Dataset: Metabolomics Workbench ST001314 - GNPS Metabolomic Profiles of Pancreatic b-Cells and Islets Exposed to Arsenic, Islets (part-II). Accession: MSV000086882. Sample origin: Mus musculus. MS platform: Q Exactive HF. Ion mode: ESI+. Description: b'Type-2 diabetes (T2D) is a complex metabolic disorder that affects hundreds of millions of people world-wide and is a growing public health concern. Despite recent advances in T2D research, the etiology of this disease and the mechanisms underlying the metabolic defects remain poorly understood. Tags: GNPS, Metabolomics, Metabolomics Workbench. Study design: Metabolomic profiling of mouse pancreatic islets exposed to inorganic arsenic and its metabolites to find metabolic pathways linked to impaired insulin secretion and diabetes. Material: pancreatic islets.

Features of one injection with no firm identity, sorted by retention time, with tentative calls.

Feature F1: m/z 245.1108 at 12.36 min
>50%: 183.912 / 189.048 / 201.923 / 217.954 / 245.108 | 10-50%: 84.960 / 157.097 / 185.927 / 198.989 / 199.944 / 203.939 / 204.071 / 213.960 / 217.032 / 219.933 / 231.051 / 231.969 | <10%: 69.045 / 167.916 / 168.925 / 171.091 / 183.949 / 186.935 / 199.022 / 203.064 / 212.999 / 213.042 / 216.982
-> Precursor loses C4H8 to 189.048.

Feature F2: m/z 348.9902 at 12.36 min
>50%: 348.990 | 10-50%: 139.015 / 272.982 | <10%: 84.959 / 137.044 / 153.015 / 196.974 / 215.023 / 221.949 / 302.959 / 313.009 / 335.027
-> Likely Tris(1-chloro-2-propyl)phosphate, CC(CCl)OP(=O)(OC(C)CCl)OC(C)CCl or a close isomer (C9H18Cl3O4P, [M+Na]+). Class: Organic phosphoric acids and derivatives.
Candidates for C9H18Cl3O4P [M+Na]+, with the chance of each: 0.47 Tris(1-chloro-2-propyl)phosphate, CC(CCl)OP(=O)(OC(C)CCl)OC(C)CCl; 0.07 Tris(3-chloropropyl) phosphate, O=P(OCCCCl)(OCCCCl)OCCCCl; 0.06 bis(1-chloropropan-2-yl) 2-chloropropyl phosphate, CC(Cl)COP(=O)(OC(C)CCl)OC(C)CCl; 0.06 Tris(2-chloropropyl) phosphate, CC(Cl)COP(=O)(OCC(C)Cl)OCC(C)Cl; 0.34 none of these

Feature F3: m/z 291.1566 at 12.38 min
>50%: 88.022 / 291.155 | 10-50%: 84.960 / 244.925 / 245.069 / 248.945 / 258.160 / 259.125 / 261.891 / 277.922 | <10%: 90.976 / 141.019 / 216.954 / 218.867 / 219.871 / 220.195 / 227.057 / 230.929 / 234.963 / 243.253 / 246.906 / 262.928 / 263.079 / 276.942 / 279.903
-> Tentative composition C15H24NaO4+. This ion alone may not settle the call. Much of the strong signal is not assigned to this ion.
